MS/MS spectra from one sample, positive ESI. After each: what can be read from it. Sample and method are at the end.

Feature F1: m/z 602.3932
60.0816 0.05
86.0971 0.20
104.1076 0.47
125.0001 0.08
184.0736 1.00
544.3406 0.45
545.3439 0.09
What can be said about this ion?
Low-mass fragments fit 104.1076 C5H14NO+, 86.0971 C5H12N+. Retention 1.3 min.

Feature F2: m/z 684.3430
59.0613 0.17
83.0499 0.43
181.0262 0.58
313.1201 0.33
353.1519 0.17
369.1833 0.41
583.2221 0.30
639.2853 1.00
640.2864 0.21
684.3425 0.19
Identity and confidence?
Precursor loses C2H7N to 639.2853. Low-mass fragments fit 83.0499 C5H7O+, 59.0613 C2H7N2+. Retention 1.3 min.

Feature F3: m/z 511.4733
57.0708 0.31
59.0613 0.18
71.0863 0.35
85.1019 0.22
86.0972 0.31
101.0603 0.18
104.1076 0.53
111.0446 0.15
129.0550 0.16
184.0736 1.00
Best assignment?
Low-mass fragments fit 104.1076 C5H14NO+, 86.0972 C5H12N+, 85.1019 C6H13+, 71.0863 C5H11+, 59.0613 C2H7N2+, 57.0708 C4H9+. Retention 1.3 min.

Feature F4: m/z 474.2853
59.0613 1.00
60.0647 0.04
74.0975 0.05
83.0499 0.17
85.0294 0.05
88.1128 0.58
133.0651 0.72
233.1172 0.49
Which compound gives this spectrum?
Low-mass fragments fit 88.1128 C5H14N+, 83.0499 C5H7O+, 59.0613 C2H7N2+. Retention 1.3 min.

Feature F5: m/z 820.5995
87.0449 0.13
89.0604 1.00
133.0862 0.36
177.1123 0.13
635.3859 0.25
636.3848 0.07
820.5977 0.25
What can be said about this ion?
Ion C40H86NO15+, likely [M+NH4]+ of C40H82O15; structure open. A better scan would help confirm this. Estimated probability 0.75. Retention 1.3 min.
Peak assignments: m/z 87.0449 C4H7O2+; m/z 89.0604 C4H9O2+; m/z 133.0862 C6H13O3+; m/z 177.1123 C8H17O4+; m/z 635.3859 C28H59O15+; m/z 636.3848 C27H58NO15+; m/z 820.5977 C40H86NO15+ precursor
Structure candidates for C40H82O15 [M+NH4]+, most likely first: CCCCCCCCCCCCOCCOCCOCCOCCOCCOCCOCCOCCOCCOCCOCCOCCOCCOCCO (30%); something else (70%)

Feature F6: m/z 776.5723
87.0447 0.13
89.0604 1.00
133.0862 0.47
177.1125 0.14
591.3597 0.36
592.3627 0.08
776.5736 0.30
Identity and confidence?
Best ion formula, uncertain: C38H82NO14+. Class: Organooxygen compounds. Estimated probability 0.50. Retention 1.3 min.
Peak assignments: m/z 87.0447 C4H7O2+; m/z 89.0604 C4H9O2+; m/z 133.0862 C6H13O3+; m/z 177.1125 C8H17O4+; m/z 591.3597 C26H55O14+; m/z 776.5736 C38H82NO14+ precursor
Structure candidates for C38H78O14 [M+NH4]+, most likely first: CCCCCCCCCCCCOCCOCCOCCOCCOCCOCCOCCOCCOCCOCCOCCOCCOCCO (42%); something else (58%)

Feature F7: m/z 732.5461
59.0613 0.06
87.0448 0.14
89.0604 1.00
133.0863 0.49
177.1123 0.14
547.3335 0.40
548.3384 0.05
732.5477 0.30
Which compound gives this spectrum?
[M+NH4]+ of C36H74O13; a weak lead is CCCCCCCCCCCCOCCOCCOCCOCCOCCOCCOCCOCCOCCOCCOCCOCCO or something close to it. Estimated probability 0.57. Retention 1.3 min.
Peak assignments: m/z 87.0448 C4H7O2+; m/z 89.0604 C4H9O2+; m/z 133.0863 C6H13O3+; m/z 177.1123 C8H17O4+; m/z 547.3335 C24H51O13+; m/z 732.5477 C36H78NO13+ precursor
Structure candidates for C36H74O13 [M+NH4]+, most likely first: CCCCCCCCCCCCOCCOCCOCCOCCOCCOCCOCCOCCOCCOCCOCCOCCO (57%); CCCCCCCCCCCCC(O)COCCOCCOCCOCCOCCOCCOCCOCCOCCOCCOCCO (3%); something else (40%)

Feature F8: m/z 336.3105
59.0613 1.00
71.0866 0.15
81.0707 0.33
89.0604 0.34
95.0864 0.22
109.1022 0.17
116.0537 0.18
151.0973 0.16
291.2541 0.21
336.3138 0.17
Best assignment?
Ion formula C18H42NO4+; adduct and structure open. Estimated probability 0.92. Retention 1.3 min.
Peak assignments: m/z 71.0866 C5H11+; m/z 81.0707 C6H9+; m/z 95.0864 C7H11+; m/z 109.1022 C8H13+; m/z 151.0973 C6H15O4+; m/z 291.2541 C16H35O4+ (loss of C2H7N); m/z 336.3138 C18H42NO4+ precursor

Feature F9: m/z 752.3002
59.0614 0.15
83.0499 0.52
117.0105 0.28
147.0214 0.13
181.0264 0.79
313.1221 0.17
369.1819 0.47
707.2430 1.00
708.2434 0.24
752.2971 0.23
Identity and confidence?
Precursor loses C2H7N to 707.2430. Low-mass fragments fit 83.0499 C5H7O+, 59.0614 C2H7N2+. Retention 1.4 min.

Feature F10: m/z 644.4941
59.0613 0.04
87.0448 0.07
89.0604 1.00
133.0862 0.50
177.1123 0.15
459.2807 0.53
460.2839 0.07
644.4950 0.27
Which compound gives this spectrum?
Ion C32H70NO11+, likely [M+NH4]+ of C32H66O11; structure open. Estimated probability 0.90. Retention 1.4 min.
Peak assignments: m/z 87.0448 C4H7O2+; m/z 89.0604 C4H9O2+; m/z 133.0862 C6H13O3+; m/z 177.1123 C8H17O4+; m/z 459.2807 C20H43O11+; m/z 644.4950 C32H70NO11+ precursor
Structure candidates for C32H66O11 [M+NH4]+, most likely first: CCCCCCCCCCCCOCCOCCOCCOCCOCCOCCOCCOCCOCCOCCO (37%); CC(C)CC(C)CC(CC(C)C)OCCOCCOCCOCCOCCOCCOCCOCCOCCOCCO (6%); CCCCCCCCCCC(C)OCCOCCOCCOCCOCCOCCOCCOCCOCCOCCO (in silico) (4%); something else (53%)

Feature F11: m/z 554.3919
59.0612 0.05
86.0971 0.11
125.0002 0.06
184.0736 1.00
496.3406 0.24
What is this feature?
Ion C26H57N3O7P+, likely [M+NH4]+ of C26H53N2O7P; structure open. Estimated probability 0.71. Retention 1.4 min.
Peak assignments: m/z 59.0612 C2H7N2+; m/z 86.0971 C5H12N+; m/z 125.0002 C2H6O4P+; m/z 496.3406 C24H51NO7P+ (loss of C2H6N2)

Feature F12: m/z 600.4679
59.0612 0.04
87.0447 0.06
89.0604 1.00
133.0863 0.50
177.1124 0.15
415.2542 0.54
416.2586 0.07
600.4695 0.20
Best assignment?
[M+NH4]+ of C30H62O10; probably Polidocanol, CCCCCCCCCCCCOCCOCCOCCOCCOCCOCCOCCOCCOCCO or a near isomer. Estimated probability 0.72. Retention 1.4 min.
Peak assignments: m/z 87.0447 C4H7O2+; m/z 89.0604 C4H9O2+; m/z 133.0863 C6H13O3+; m/z 177.1124 C8H17O4+; m/z 415.2542 C18H39O10+; m/z 600.4695 C30H66NO10+ precursor
Structure candidates for C30H62O10 [M+NH4]+, most likely first: Polidocanol, CCCCCCCCCCCCOCCOCCOCCOCCOCCOCCOCCOCCOCCO (72%); something else (28%)

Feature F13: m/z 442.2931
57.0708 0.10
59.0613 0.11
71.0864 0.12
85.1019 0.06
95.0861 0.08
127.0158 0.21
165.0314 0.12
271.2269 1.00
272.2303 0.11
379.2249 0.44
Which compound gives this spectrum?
Ion C20H45NO7P+, likely [M+NH4]+ of C20H41O7P; structure open. Estimated probability 0.86. Retention 1.4 min.
Peak assignments: m/z 57.0708 C4H9+; m/z 71.0864 C5H11+; m/z 85.1019 C6H13+; m/z 95.0861 C7H11+; m/z 127.0158 C2H8O4P+; m/z 165.0314 C5H10O4P+; m/z 271.2269 C16H31O3+; m/z 379.2249 C18H36O6P+ (loss of C2H9NO)
Structure candidates for C20H41O7P [M+NH4]+, most likely first: CCCCCCCCCCCCC(=O)OCC(O)COP(=O)(OCC)OCC (in silico) (16%); something else (84%)

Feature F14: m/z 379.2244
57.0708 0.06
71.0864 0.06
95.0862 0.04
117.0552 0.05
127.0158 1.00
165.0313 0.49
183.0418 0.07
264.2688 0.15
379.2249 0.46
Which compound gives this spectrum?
Best ion formula, uncertain: C18H36O6P+. Possibly formed in the source. Estimated probability 0.71. Retention 1.4 min.
Peak assignments: m/z 57.0708 C4H9+; m/z 71.0864 C5H11+; m/z 95.0862 C7H11+; m/z 117.0552 C5H9O3+; m/z 127.0158 C2H8O4P+; m/z 165.0313 C5H10O4P+; m/z 183.0418 C5H12O5P+; m/z 379.2249 C18H36O6P+ precursor

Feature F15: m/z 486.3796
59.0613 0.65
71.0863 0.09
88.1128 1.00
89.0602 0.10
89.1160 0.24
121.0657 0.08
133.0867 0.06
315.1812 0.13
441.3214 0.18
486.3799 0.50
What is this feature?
Best ion formula, uncertain: C27H52NO6+. Estimated probability 0.58. Retention 1.4 min.
Peak assignments: m/z 71.0863 C5H11+; m/z 121.0657 C8H9O+; m/z 315.1812 C16H27O6+; m/z 441.3214 C25H45O6+ (loss of C2H7N); m/z 486.3799 C27H52NO6+ precursor

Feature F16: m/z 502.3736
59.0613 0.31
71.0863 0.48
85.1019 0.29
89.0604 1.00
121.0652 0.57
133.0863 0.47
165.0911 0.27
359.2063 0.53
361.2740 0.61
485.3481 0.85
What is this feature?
Tentatively CCCCCCCCCc1ccc(OCCOCCOCCOCCOCCOCCO)cc1 (C27H48O7, [M+NH4]+). Estimated probability 0.56. Retention 1.4 min.
Peak assignments: m/z 71.0863 C5H11+; m/z 85.1019 C6H13+; m/z 121.0652 C8H9O+; m/z 165.0911 C10H13O2+; m/z 359.2063 C18H31O7+; m/z 485.3481 C27H49O7+ (loss of NH3)
Structure candidates for C27H48O7 [M+NH4]+, most likely first: CCCCCCCCCc1ccc(OCCOCCOCCOCCOCCOCCO)cc1 (56%); CCCCCCC(C)(C)c1ccc(OCCOCCOCCOCCOCCOCCO)cc1 (5%); something else (39%)

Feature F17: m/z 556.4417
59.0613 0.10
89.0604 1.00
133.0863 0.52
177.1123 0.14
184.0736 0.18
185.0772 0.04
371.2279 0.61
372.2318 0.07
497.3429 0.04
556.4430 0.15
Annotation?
[M+NH4]+ of C28H58O9; probably Octaethylene glycol monododecyl ether, CCCCCCCCCCCCOCCOCCOCCOCCOCCOCCOCCOCCO or a near isomer. Class: Organooxygen compounds. Estimated probability 0.71. Retention 1.4 min.
Peak assignments: m/z 89.0604 C4H9O2+; m/z 133.0863 C6H13O3+; m/z 177.1123 C8H17O4+; m/z 184.0736 C9H12O4+•; m/z 371.2279 C16H35O9+; m/z 556.4430 C28H62NO9+ precursor
Structure candidates for C28H58O9 [M+NH4]+, most likely first: Octaethylene glycol monododecyl ether, CCCCCCCCCCCCOCCOCCOCCOCCOCCOCCOCCOCCO (71%); something else (29%)

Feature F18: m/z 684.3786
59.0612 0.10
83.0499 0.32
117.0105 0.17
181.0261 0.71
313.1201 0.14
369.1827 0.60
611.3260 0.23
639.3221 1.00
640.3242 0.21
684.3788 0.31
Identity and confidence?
Precursor loses C2H7N to 639.3221. Low-mass fragments fit 83.0499 C5H7O+, 59.0612 C2H7N2+. Retention 1.4 min.

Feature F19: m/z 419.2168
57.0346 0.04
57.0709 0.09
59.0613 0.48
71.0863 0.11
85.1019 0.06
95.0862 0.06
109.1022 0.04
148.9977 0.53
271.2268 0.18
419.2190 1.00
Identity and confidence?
Best ion formula, uncertain: C18H37NaO7P+. Estimated probability 0.57. Retention 1.5 min.
Peak assignments: m/z 57.0346 C3H5O+; m/z 57.0709 C4H9+; m/z 71.0863 C5H11+; m/z 85.1019 C6H13+; m/z 95.0862 C7H11+; m/z 109.1022 C8H13+; m/z 148.9977 C2H7NaO4P+; m/z 271.2268 C16H31O3+; m/z 419.2190 C18H37NaO7P+ precursor
Structure candidates for C18H37O7P [M+Na]+, most likely first: CCCCCCCCCCCCC(=O)OCC(O)COP(=O)(OC)OC (in silico) (15%); something else (85%)

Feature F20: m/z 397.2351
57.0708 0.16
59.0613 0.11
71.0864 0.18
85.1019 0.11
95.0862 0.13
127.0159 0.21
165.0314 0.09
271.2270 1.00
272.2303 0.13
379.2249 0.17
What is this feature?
Ion C18H38O7P+, likely [M+H]+ of C18H37O7P; structure open. Estimated probability 0.80. Retention 1.5 min.
Peak assignments: m/z 57.0708 C4H9+; m/z 71.0864 C5H11+; m/z 85.1019 C6H13+; m/z 95.0862 C7H11+; m/z 127.0159 C2H8O4P+; m/z 165.0314 C5H10O4P+; m/z 271.2270 C16H31O3+; m/z 379.2249 C18H36O6P+ (loss of H2O)
Structure candidates for C18H37O7P [M+H]+, most likely first: CCCCCCCCCCCCC(=O)OCC(O)COP(=O)(OC)OC (in silico) (8%); CCCCCCCCCCCCC(=O)OCC(O)COP(=O)(O)OCC (in silico) (5%); something else (87%)

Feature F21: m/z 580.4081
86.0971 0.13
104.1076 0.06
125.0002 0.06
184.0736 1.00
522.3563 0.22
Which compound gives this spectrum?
Best ion formula, uncertain: C28H59N3O7P+. Estimated probability 0.74. Retention 1.5 min.
Peak assignments: m/z 86.0971 C5H12N+; m/z 104.1076 C5H14NO+; m/z 125.0002 C2H6O4P+; m/z 522.3563 C26H53NO7P+ (loss of C2H6N2)

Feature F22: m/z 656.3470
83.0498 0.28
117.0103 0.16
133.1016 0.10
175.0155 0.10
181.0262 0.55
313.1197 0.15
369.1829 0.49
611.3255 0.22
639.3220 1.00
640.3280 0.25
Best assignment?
Precursor loses NH3 to 639.3220, CH3NO to 611.3255. Low-mass fragments fit 133.1016 C10H13+, 83.0498 C5H7O+. Candidate ion formulas, none certain: C40H47N3NaO4+, score 0.08. Retention 1.5 min.

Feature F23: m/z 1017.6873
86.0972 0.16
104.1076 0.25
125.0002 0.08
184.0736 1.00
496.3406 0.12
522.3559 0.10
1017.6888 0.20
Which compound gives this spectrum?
Low-mass fragments fit 104.1076 C5H14NO+, 86.0972 C5H12N+. Retention 1.5 min.

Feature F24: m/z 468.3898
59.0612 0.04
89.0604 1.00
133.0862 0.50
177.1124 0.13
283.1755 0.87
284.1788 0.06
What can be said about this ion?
Ion C24H54NO7+, likely [M+NH4]+ of C24H50O7; structure open. Estimated probability 0.84. Retention 1.5 min.
Peak assignments: m/z 283.1755 C12H27O7+
Structure candidates for C24H50O7 [M+NH4]+, most likely first: Hexaethylene glycol monododecyl ether, CCCCCCCCCCCCOCCOCCOCCOCCOCCOCCO (38%); CCCCCCCCCCC(C)OCCOCCOCCOCCOCCOCCO (in silico) (5%); something else (57%)

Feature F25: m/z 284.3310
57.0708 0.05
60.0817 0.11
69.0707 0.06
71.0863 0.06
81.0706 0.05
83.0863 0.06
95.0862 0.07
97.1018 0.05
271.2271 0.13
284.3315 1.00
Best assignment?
Ion formula C19H42N+; adduct and structure open. Retention 1.5 min.

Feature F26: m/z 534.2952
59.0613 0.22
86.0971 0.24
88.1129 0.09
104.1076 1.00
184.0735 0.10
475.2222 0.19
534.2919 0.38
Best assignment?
Probably LPC 16:0, C24H50NO7P, as [M+K]+. Estimated probability 0.83. Retention 1.5 min.
Peak assignments: m/z 86.0971 C5H12N+; m/z 88.1129 C5H14N+; m/z 104.1076 C5H14NO+; m/z 475.2222 C21H41KO7P+ (loss of C3H9N); m/z 534.2919 C24H50KNO7P+ precursor

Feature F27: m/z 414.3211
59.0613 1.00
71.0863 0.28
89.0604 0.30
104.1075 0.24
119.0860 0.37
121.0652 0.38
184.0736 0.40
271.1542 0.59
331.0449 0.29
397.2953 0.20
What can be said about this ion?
Precursor loses NH3 to 397.2953. Low-mass fragments fit 119.0860 C9H11+, 104.1075 C5H14NO+, 89.0604 C4H9O2+, 71.0863 C5H11+, 59.0613 C2H7N2+. Retention 1.5 min.

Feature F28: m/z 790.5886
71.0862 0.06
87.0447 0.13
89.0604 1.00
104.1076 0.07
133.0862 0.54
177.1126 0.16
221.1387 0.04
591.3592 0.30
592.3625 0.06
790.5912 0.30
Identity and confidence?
Ion C39H84NO14+, likely [M+NH4]+ of C39H80O14; structure open. Class: Organooxygen compounds. Estimated probability 0.76. Retention 1.5 min.
Peak assignments: m/z 71.0862 C5H11+; m/z 87.0447 C4H7O2+; m/z 89.0604 C4H9O2+; m/z 133.0862 C6H13O3+; m/z 177.1126 C8H17O4+; m/z 221.1387 C10H21O5+; m/z 591.3592 C26H55O14+; m/z 790.5912 C39H84NO14+ precursor
Structure candidates for C39H80O14 [M+NH4]+, most likely first: CCCCCCCCCCCCCOCCOCCOCCOCCOCCOCCOCCOCCOCCOCCOCCOCCOCCO (30%); CCCCCCCCCCCC(C)OCCOCCOCCOCCOCCOCCOCCOCCOCCOCCOCCOCCOCCO (in silico) (4%); CC(C)CCCCCCCCCCOCCOCCOCCOCCOCCOCCOCCOCCOCCOCCOCCOCCOCCO (4%); something else (62%)

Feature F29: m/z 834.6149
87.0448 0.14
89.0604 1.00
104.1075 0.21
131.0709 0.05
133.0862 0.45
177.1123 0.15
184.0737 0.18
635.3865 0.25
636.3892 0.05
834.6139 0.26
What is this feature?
Best ion formula, uncertain: C41H88NO15+. A better scan would help confirm this. Estimated probability 0.79. Retention 1.5 min.
Peak assignments: m/z 87.0448 C4H7O2+; m/z 89.0604 C4H9O2+; m/z 131.0709 C6H11O3+; m/z 133.0862 C6H13O3+; m/z 177.1123 C8H17O4+; m/z 184.0737 C9H12O4+•; m/z 635.3865 C28H59O15+; m/z 834.6139 C41H88NO15+ precursor

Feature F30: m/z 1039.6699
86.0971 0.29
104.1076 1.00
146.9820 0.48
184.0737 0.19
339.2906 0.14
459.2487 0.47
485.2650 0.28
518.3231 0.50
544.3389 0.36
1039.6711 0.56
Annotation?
Probably LPC 18:2, C26H50NO7P, as [2M+H]+. Another ion of the same compound would help confirm this. Estimated probability 0.84. Retention 1.5 min.
Peak assignments: m/z 86.0971 C5H12N+; m/z 104.1076 C5H14NO+; m/z 184.0737 C5H15NO4P+; m/z 339.2906 C21H39O3+; m/z 1039.6711 C52H101N2O14P2+ precursor

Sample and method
Organism: Homo sapiens
Preparation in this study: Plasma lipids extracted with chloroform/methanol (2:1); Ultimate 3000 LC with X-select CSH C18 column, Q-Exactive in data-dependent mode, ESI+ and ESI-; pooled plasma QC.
Extract: chloroform/methanol (2:1)
Material: plasma
Dataset: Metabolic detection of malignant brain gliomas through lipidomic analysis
